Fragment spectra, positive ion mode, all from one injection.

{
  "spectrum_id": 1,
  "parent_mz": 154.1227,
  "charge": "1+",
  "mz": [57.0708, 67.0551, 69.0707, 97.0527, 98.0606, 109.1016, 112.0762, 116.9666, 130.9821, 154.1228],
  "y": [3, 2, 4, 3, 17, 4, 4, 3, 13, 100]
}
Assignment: Unknown. Retention time: 156 s.

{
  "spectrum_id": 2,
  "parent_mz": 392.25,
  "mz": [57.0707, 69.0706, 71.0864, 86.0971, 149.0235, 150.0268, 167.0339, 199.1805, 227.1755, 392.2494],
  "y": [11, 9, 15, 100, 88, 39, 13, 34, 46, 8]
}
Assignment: No confident match or formula. Retention time: 149 s.

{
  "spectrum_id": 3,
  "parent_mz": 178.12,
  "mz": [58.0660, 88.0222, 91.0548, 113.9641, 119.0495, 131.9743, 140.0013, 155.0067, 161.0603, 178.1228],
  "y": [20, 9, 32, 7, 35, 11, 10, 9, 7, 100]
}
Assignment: Unknown. Retention time: 154 s.

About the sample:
Sample origin: Fusarium avenaceum
Acquired on: Q Exactive Plus
Preparation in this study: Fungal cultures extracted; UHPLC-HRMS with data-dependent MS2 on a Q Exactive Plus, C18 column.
Method: UHPLC-HRMS ddMS2 C18 Q Exactive Plus
Dataset: environmental fungi dataset 01
Keywords: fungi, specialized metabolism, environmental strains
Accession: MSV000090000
